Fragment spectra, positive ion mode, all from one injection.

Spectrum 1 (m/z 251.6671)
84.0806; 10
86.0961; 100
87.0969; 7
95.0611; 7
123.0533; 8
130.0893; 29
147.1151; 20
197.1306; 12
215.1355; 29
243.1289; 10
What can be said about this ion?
Not annotated. It comes off at 1.9 min.

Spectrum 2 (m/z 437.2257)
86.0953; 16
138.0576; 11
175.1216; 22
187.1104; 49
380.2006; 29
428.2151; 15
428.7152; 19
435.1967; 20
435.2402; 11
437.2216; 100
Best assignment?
No confident match or formula. It comes off at 1.9 min.

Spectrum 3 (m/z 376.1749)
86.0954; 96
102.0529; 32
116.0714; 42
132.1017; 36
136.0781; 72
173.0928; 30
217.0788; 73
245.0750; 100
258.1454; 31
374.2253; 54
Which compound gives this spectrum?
Tentative composition C20H26NO6+. Some main peaks are unassigned, so the spectrum may be mixed. It comes off at 1.9 min.

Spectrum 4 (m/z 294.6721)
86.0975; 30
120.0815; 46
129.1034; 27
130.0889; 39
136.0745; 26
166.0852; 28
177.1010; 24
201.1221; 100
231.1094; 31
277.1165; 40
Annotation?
No confident match or formula. It comes off at 1.8 min.

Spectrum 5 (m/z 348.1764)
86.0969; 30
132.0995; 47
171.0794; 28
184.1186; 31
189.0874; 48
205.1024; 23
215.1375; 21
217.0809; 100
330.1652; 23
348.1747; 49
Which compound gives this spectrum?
Tentative composition C14H26N3O7+. Estimated probability 0.75. It comes off at 1.8 min.
Candidates for C14H25N3O7 [M+H]+, with the chance of each: Ser-Glu-Ile, CCC(C)C(NC(=O)C(CCC(=O)O)NC(=O)C(N)CO)C(=O)O 0.19; Thr-Asp-Ile, CCC(C)C(NC(=O)C(CC(=O)O)NC(=O)C(N)C(C)O)C(=O)O 0.11; Ser-Glu-Leu, CC(C)CC(NC(=O)C(CCC(=O)O)NC(=O)C(N)CO)C(=O)O 0.10; Thr-Asp-Leu, CC(C)CC(NC(=O)C(CC(=O)O)NC(=O)C(N)C(C)O)C(=O)O 0.08; none of these 0.52
Peaks: 86.0969: C5H12N+; 171.0794: C12H11O+; 189.0874: C7H13N2O4+; 215.1375: C10H19N2O3+; 217.0809: C8H13N2O5+; 330.1652: C14H24N3O6+; 348.1747: precursor

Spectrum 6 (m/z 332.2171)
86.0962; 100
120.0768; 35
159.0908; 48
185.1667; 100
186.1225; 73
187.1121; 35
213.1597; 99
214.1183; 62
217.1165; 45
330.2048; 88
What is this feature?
Tentative composition C15H30N3O5+. Estimated probability 0.57. It comes off at 1.8 min.
Candidates for C15H29N3O5 [M+H]+, with the chance of each: Leu-Val-Thr, CC(C)CC(N)C(=O)NC(C(=O)NC(C(=O)O)C(C)O)C(C)C 0.05; Leu-Thr-Val, CC(C)CC(N)C(=O)NC(C(=O)NC(C(=O)O)C(C)C)C(C)O 0.03; Ile-Ser-Ile, CCC(C)C(N)C(=O)NC(CO)C(=O)NC(C(=O)O)C(C)CC 0.03; none of these 0.89
Peaks: 86.0962: C5H12N+; 120.0768: C3H10N3O2+; 159.0908: C10H11N2+; 186.1225: C8H16N3O2+; 187.1121: C13H15O+; 213.1597: C11H21N2O2+; 214.1183: C9H16N3O3+

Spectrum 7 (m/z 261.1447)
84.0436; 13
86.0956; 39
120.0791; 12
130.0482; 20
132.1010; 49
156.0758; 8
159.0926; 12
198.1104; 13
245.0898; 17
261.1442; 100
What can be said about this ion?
Tentatively gamma-Glutamylleucine, CC(C)CC(NC(=O)CCC(N)C(=O)O)C(=O)O or a related isomer (C11H20N2O5, [M+H]+). It comes off at 1.8 min.

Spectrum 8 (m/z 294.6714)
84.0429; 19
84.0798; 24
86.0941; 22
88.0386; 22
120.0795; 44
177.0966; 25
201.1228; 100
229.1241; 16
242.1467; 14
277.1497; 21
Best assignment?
Small ions: 88.0386 C3H6NO2+, 84.0798 C5H10N+. Often a marker: 84.0798 (lysine or pipecolate immonium); isomers are possible. It comes off at 1.8 min.

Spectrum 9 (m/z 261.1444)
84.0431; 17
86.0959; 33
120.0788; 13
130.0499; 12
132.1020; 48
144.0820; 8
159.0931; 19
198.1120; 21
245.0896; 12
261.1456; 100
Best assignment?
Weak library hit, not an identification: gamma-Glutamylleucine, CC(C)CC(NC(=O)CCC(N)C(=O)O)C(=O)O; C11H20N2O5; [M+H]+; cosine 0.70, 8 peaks. Candidate ion formulas, none certain: C11H21N2O5+ (score 0.32, explains 45%). Losses from the precursor: C5H7NO3 to 132.1020. Small ions: 132.1020 C6H14NO2+, 130.0499 C5H8NO3+, 86.0959 C5H12N+. Often a marker: 86.0959 (leucine or isoleucine immonium); isomers are possible. It comes off at 1.9 min.

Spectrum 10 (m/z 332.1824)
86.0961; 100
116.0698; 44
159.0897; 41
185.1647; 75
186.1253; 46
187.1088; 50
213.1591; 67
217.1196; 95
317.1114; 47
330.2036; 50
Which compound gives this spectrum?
Likely formula C14H25N3O6 ([M+H]+, ion C14H26N3O6+). A better scan would help confirm this. Estimated probability 0.88. It comes off at 1.8 min.
Peaks: 86.0961: C5H12N+; 116.0698: C5H10NO2+; 185.1647: C10H21N2O+; 213.1591: C11H21N2O2+; 217.1196: C12H15N3O+•

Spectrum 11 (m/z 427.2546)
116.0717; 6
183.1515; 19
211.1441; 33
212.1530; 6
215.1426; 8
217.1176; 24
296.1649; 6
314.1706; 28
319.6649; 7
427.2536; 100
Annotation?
Likely formula C20H34N4O6 ([M+H]+, ion C20H35N4O6+). Estimated probability 0.77. It comes off at 1.9 min.
Candidates for C20H34N4O6 [M+H]+, with the chance of each: CCC(C)C(N)C(=O)N1CCCC1C(=O)NC(C(=O)N1CCCC1C(=O)O)C(C)O (in silico) 0.06; CCC(C)C(N)C(=O)N1CCCC1C(=O)N1CCCC1C(=O)NC(C(=O)O)C(C)O (in silico) 0.04; CC(C)CC(N)C(=O)N1CCCC1C(=O)N1CCCC1C(=O)NC(C(=O)O)C(C)O (in silico) 0.03; none of these 0.87
Peaks: 211.1441: C11H19N2O2+; 215.1426: C15H19O+; 217.1176: C9H17N2O4+; 296.1649: C19H22NO2+; 314.1706: C14H24N3O5+; 427.2536: precursor

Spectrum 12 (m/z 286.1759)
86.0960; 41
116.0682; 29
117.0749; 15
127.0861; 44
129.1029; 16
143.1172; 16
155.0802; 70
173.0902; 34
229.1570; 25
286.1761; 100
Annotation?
Likely formula C13H23N3O4 ([M+H]+, ion C13H24N3O4+). It comes off at 1.8 min.

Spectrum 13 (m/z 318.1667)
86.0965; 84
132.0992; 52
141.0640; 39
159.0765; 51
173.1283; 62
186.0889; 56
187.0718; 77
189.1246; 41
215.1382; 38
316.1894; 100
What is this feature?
Likely formula C13H23N3O6 ([M+H]+, ion C13H24N3O6+). Estimated probability 0.94. It comes off at 1.7 min.
Peaks: 86.0965: C5H12N+; 159.0765: C6H11N2O3+; 173.1283: C8H17N2O2+; 187.0718: C7H11N2O4+; 189.1246: C11H15N3+•; 215.1382: C10H19N2O3+

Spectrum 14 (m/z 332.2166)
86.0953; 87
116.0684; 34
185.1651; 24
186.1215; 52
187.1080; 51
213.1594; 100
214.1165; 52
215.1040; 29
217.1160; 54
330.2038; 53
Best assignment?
Tentative composition C15H30N3O5+. A better scan would help confirm this. It comes off at 1.8 min.

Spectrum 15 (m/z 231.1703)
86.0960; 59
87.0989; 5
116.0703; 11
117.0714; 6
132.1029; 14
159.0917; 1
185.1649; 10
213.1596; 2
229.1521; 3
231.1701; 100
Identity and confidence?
Likely formula C11H22N2O3 ([M+H]+, ion C11H23N2O3+). Likely class: Carboxylic acids and derivatives. Estimated probability 0.98. It comes off at 1.8 min.
Candidates for C11H22N2O3 [M+H]+, with the chance of each: CCCCNCC(=O)NC(C(=O)O)C(C)C 0.30; Leucylvaline, CC(C)CC(N)C(=O)NC(C(=O)O)C(C)C 0.12; H-Ile-Val-OH, CCC(C)C(N)C(=O)NC(C(=O)O)C(C)C 0.07; Valylleucine, CC(C)CC(NC(=O)C(N)C(C)C)C(=O)O 0.04; none of these 0.47
Peaks: 86.0960: C5H12N+; 116.0703: C5H10NO2+; 185.1649: C10H21N2O+; 231.1701: precursor

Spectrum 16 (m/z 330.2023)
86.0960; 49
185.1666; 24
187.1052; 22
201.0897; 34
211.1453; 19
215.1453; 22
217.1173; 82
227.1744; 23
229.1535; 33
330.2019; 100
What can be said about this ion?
Tentative composition C15H28N3O5+. Estimated probability 0.73. It comes off at 1.9 min.
Candidates for C15H27N3O5 [M+H]+, with the chance of each: Leu-Pro-Thr, CC(C)CC(N)C(=O)N1CCCC1C(=O)NC(C(=O)O)C(C)O 0.22; Ile-Pro-Thr, CCC(C)C(N)C(=O)N1CCCC1C(=O)NC(C(=O)O)C(C)O 0.11; none of these 0.67
Peaks: 86.0960: C5H12N+; 201.0897: C13H13O2+; 217.1173: C9H17N2O4+; 227.1744: C12H23N2O2+; 229.1535: C11H21N2O3+; 330.2019: precursor

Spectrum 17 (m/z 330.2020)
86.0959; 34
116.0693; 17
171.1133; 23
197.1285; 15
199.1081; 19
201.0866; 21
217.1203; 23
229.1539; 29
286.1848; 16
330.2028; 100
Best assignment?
Tentative composition C15H28N3O5+. Estimated probability 0.55. It comes off at 1.9 min.
Candidates for C15H27N3O5 [M+H]+, with the chance of each: Leu-Pro-Thr, CC(C)CC(N)C(=O)N1CCCC1C(=O)NC(C(=O)O)C(C)O 0.04; Ile-Thr-Pro, CCC(C)C(N)C(=O)NC(C(=O)N1CCCC1C(=O)O)C(C)O 0.04; Ile-Pro-Thr, CCC(C)C(N)C(=O)N1CCCC1C(=O)NC(C(=O)O)C(C)O 0.03; none of these 0.89
Peaks: 86.0959: C5H12N+; 116.0693: C5H10NO2+; 171.1133: C8H15N2O2+; 197.1285: C10H17N2O2+; 199.1081: C9H15N2O3+; 201.0866: C8H13N2O4+; 217.1203: C12H15N3O+•; 229.1539: C11H21N2O3+; 330.2028: precursor

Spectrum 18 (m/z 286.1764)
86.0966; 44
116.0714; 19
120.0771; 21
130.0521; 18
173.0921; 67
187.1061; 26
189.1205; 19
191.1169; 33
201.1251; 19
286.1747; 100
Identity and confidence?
Likely formula C13H23N3O4 ([M+H]+, ion C13H24N3O4+). A better scan would help confirm this. Estimated probability 0.71. It comes off at 1.8 min.
Candidates for C13H23N3O4 [M+H]+, with the chance of each: CC(C)CC(N)C(=O)NCC(=O)N1CCCC1C(=O)O 0.16; Ile-Gly-Pro, CCC(C)C(N)C(=O)NCC(=O)N1CCCC1C(=O)O 0.13; CC(C)CC1NC(=O)C(CCCN)NC(=O)COC1=O (in silico) 0.03; none of these 0.68
Peaks: 86.0966: C5H12N+; 120.0771: C3H10N3O2+; 130.0521: C8H6N2+•; 173.0921: C7H13N2O3+; 191.1169: C11H15N2O+; 201.1251: C12H15N3+•; 286.1747: precursor

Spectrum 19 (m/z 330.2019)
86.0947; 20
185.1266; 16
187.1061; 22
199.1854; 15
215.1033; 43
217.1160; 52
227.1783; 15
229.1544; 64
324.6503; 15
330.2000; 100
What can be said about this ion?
Tentative composition C15H28N3O5+. A better scan would help confirm this. It comes off at 1.9 min.

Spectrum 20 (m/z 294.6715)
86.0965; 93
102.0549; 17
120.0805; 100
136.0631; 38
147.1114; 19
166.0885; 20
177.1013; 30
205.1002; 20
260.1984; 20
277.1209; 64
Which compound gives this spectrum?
Small ions: 86.0965 C5H12N+. Often a marker: 86.0965 (leucine or isoleucine immonium); isomers are possible. It comes off at 1.8 min.

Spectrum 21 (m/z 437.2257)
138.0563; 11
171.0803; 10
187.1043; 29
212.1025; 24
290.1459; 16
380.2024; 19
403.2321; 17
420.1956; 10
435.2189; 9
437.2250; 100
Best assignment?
No annotation. It comes off at 1.8 min.

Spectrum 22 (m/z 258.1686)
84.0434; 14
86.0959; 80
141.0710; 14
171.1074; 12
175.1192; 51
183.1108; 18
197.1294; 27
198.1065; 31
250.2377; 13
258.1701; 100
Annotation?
Small ions: 86.0959 C5H12N+, 84.0434 C4H6NO+. Often a marker: 86.0959 (leucine or isoleucine immonium), 84.0434 (glutamate or glutamine fragment); isomers are possible. It comes off at 1.7 min.

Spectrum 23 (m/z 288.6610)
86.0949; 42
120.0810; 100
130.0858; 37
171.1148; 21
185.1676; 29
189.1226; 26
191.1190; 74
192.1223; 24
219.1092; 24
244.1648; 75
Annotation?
Unassigned. It comes off at 1.7 min.

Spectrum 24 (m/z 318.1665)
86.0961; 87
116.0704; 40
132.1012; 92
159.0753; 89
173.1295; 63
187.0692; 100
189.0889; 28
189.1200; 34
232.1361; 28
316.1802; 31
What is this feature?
Composition C13H24N3O6+; not identified further. A better scan would help confirm this. It comes off at 1.7 min.

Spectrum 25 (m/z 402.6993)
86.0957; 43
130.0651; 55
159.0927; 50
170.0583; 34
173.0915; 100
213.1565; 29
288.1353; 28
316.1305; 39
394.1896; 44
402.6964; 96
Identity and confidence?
Small ions: 173.0915 C7H13N2O3+, 130.0651 C9H8N+, 86.0957 C5H12N+. Often a marker: 130.0651 (indole methylene), 86.0957 (leucine or isoleucine immonium); isomers are possible. It comes off at 1.9 min.

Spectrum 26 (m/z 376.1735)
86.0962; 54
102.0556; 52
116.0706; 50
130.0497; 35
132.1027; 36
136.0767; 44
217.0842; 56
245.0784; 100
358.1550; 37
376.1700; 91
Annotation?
Small ions: 130.0497 C5H8NO3+, 116.0706 C5H10NO2+, 86.0962 C5H12N+. Often a marker: 86.0962 (leucine or isoleucine immonium); isomers are possible. It comes off at 1.9 min.

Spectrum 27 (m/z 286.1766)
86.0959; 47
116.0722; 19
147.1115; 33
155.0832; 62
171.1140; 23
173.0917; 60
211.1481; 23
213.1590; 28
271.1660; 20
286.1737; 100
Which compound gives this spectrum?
Tentative composition C13H24N3O4+. It comes off at 1.8 min.

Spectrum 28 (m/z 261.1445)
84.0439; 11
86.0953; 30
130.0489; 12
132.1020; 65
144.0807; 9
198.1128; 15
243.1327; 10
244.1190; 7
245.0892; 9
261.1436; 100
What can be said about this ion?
Tentatively gamma-Glutamylleucine, CC(C)CC(NC(=O)CCC(N)C(=O)O)C(=O)O or a related isomer (C11H20N2O5, [M+H]+). Likely class: Carboxylic acids and derivatives. A better scan would help confirm this. Estimated probability 0.54. It comes off at 1.9 min.
Candidates for C11H20N2O5 [M+H]+, with the chance of each: gamma-Glutamylleucine, CC(C)CC(NC(=O)CCC(N)C(=O)O)C(=O)O 0.37; gamma-Glu-Ile, CCC(C)C(NC(=O)CCC(N)C(=O)O)C(=O)O 0.17; 2-[[(4S)-4-amino-4-carboxybutanoyl]amino]hexanoic acid, CCCCC(NC(=O)CCC(N)C(=O)O)C(=O)O 0.05; Glu-Leu, CC(C)CC(NC(=O)C(N)CCC(=O)O)C(=O)O 0.03; none of these 0.38
Peaks: 84.0439: C4H6NO+; 86.0953: C5H12N+; 130.0489: C5H8NO3+; 132.1020: C6H14NO2+; 144.0807: C10H10N+; 198.1128: C10H16NO3+; 243.1327: C11H19N2O4+; 261.1436: precursor

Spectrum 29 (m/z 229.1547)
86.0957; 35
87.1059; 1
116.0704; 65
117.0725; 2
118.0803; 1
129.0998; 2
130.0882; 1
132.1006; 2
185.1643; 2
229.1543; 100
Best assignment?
Tentatively H-Ile-Pro-OH, CCC(C)C(N)C(=O)N1CCCC1C(=O)O or a related isomer (C11H20N2O3, [M+H]+). Likely class: Carboxylic acids and derivatives. Estimated probability 0.51. It comes off at 1.8 min.
Candidates for C11H20N2O3 [M+H]+, with the chance of each: H-Ile-Pro-OH, CCC(C)C(N)C(=O)N1CCCC1C(=O)O 0.18; Leucylproline, CC(C)CC(N)C(=O)N1CCCC1C(=O)O 0.14; none of these 0.68
Peaks: 86.0957: C5H12N+; 116.0704: C5H10NO2+; 229.1543: precursor

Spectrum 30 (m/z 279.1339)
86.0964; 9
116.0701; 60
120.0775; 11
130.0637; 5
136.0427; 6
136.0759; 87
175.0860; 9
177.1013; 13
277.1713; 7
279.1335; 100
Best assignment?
Likely tyrosyl-proline, NC(Cc1ccc(O)cc1)C(=O)N1CCCC1C(=O)O or a close isomer (C14H18N2O4, [M+H]+). Likely class: Carboxylic acids and derivatives. Estimated probability 0.74. It comes off at 1.7 min.
Candidates for C14H18N2O4 [M+H]+, with the chance of each: tyrosyl-proline, NC(Cc1ccc(O)cc1)C(=O)N1CCCC1C(=O)O 0.45; none of these 0.55
Peaks: 86.0964: C5H12N+; 116.0701: C5H10NO2+; 136.0759: C8H10NO+; 175.0860: C10H11N2O+; 177.1013: C10H13N2O+; 279.1335: precursor

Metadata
Organism or sample type: Mus musculus
Acquired on: maXis
Preparation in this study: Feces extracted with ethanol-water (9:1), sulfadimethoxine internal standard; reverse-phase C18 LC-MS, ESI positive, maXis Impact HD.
Strain: C57Bl/6
Extract: ethanol-water (9:1)
Antibiotics: none
Method: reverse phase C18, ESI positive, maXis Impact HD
Health: HCC
Time: 11 months
Material: feces
Treatment: high-fat diet
Title: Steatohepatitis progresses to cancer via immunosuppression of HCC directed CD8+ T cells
